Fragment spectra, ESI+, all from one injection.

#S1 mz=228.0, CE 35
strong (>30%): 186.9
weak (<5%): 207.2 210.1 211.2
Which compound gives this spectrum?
Reads as inorganic or metal-containing ion. Estimated probability 0.65. tR 30.8 min.

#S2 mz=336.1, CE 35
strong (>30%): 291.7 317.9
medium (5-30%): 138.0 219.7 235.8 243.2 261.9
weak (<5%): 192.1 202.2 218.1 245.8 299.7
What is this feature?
Reads as inorganic or metal-containing ion. Estimated probability 0.65. tR 21.2 min.

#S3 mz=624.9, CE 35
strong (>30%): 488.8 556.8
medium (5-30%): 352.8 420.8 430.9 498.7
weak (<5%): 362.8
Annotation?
Reads as inorganic or metal-containing ion. Estimated probability 0.65. tR 11.2 min.

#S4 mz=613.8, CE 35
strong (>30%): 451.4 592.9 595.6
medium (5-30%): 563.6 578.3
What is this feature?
Reads as inorganic or metal-containing ion. Estimated probability 0.65. The spectrum may be mixed. tR 22.3 min.

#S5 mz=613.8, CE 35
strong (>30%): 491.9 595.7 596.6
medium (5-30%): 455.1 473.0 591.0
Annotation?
Reads as inorganic or metal-containing ion. Estimated probability 0.65. The spectrum may be mixed. tR 50.5 min.

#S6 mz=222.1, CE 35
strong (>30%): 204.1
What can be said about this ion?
Best ion formula, uncertain: C8H16NO6+. Estimated probability 0.85. tR 12.5 min.

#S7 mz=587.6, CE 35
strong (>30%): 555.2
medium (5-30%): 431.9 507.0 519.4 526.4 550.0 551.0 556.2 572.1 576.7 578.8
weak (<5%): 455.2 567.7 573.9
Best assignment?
Reads as multiply charged ion. Another ion of the same compound would help confirm this. Estimated probability 0.90. The spectrum may be mixed. tR 32.5 min.

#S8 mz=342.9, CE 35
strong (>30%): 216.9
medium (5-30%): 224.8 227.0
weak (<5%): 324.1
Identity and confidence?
Reads as inorganic or metal-containing ion. Estimated probability 0.65. tR 11.4 min.

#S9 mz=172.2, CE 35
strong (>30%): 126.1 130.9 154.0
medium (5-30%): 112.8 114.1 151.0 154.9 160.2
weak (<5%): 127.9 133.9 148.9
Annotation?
Best ion formula, uncertain: C10H22NO+. The spectrum may be mixed. tR 26.9 min.

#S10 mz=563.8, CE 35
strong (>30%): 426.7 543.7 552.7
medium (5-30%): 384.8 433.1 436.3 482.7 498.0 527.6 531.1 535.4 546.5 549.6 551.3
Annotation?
Reads as inorganic or metal-containing ion. Estimated probability 0.65. tR 26.8 min.

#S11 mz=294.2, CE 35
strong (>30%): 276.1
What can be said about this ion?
Best ion formula, uncertain: C12H24NO7+. tR 13.7 min.

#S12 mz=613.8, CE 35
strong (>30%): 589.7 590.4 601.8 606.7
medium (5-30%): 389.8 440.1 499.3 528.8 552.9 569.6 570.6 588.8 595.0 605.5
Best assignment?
Reads as inorganic or metal-containing ion. Estimated probability 0.65. The spectrum may be mixed. tR 28.0 min.

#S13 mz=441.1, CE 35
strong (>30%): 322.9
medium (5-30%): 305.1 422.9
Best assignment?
Reads as inorganic or metal-containing ion. Estimated probability 0.65. tR 20.0 min.

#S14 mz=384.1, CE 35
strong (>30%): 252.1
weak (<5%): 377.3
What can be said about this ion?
[M+H]+ of C14H17N5O8; best candidate, uncertain: S-N6-succinyladenosine, O=C(O)CC(Nc1ncnc2c1ncn2C1OC(CO)C(O)C1O)C(=O)O. Estimated probability 0.65. tR 28.2 min.
Structure candidates for C14H17N5O8 [M+H]+, most likely first: S-N6-succinyladenosine, O=C(O)CC(Nc1ncnc2c1ncn2C1OC(CO)C(O)C1O)C(=O)O, p=0.65; other, p=0.35

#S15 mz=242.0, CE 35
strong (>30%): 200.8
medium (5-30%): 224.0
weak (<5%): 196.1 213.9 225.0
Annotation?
Reads as inorganic or metal-containing ion. Estimated probability 0.65. The spectrum may be mixed. tR 30.8 min.

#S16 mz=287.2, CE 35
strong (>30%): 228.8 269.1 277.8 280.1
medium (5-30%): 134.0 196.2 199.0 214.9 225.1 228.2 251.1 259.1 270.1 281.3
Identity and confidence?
Best ion formula, uncertain: C16H31O4+. A better scan would help confirm this. tR 27.8 min.

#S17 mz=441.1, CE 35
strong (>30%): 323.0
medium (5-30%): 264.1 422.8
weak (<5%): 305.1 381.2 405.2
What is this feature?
Reads as inorganic or metal-containing ion. Estimated probability 0.65. tR 16.9 min.

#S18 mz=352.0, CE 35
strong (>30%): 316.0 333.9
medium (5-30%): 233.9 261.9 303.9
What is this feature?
Reads as inorganic or metal-containing ion. Estimated probability 0.65. tR 16.5 min.

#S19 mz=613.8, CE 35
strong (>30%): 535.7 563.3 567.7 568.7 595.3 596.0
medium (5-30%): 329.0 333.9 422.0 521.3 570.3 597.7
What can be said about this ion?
Reads as inorganic or metal-containing ion. Estimated probability 0.65. The spectrum may be mixed. tR 49.7 min.

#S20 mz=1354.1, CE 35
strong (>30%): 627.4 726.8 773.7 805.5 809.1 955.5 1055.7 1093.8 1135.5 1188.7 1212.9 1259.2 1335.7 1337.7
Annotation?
Reads as multiply charged ion. Another ion of the same compound would help confirm this. Estimated probability 0.90. The spectrum may be mixed. tR 48.3 min.

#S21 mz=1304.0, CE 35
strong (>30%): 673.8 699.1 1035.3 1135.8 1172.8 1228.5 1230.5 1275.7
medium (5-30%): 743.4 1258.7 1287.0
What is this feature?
Reads as multiply charged ion. Another ion of the same compound would help confirm this. Estimated probability 0.90. The spectrum may be mixed. tR 48.1 min.

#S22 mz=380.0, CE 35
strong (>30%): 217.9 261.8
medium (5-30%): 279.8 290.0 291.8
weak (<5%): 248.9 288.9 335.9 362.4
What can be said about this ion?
Reads as inorganic or metal-containing ion. Estimated probability 0.65. tR 20.2 min.

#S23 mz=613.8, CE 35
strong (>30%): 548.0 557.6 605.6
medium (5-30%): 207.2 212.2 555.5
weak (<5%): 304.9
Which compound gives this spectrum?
Reads as inorganic or metal-containing ion. Estimated probability 0.65. The spectrum may be mixed. tR 51.5 min.

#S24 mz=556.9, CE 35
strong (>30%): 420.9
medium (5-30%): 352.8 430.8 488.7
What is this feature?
Reads as inorganic or metal-containing ion. Estimated probability 0.65. tR 11.3 min.

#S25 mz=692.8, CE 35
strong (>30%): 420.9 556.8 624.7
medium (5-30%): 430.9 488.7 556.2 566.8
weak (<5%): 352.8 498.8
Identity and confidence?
Reads as inorganic or metal-containing ion. Estimated probability 0.65. tR 11.2 min.

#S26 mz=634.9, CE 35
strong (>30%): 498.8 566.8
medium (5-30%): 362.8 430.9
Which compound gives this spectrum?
Reads as inorganic or metal-containing ion. Estimated probability 0.65. tR 11.0 min.

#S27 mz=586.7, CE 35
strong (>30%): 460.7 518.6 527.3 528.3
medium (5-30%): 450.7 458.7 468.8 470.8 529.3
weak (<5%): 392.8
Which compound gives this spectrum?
Reads as inorganic or metal-containing ion. Estimated probability 0.65. tR 11.4 min.

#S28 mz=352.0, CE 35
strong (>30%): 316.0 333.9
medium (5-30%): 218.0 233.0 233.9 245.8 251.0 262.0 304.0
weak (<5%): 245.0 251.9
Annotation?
Reads as inorganic or metal-containing ion. Estimated probability 0.65. tR 20.2 min.

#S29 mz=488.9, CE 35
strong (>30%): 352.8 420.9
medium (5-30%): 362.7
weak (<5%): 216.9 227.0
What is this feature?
Reads as inorganic or metal-containing ion. Estimated probability 0.65. tR 11.3 min.

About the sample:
Listed for the study as a whole: food metagenome, blank sample
Instrument: LTQ-FT (Thermo Fisher Scientific)
Run details: organism: food metagenome; food: Bread
Data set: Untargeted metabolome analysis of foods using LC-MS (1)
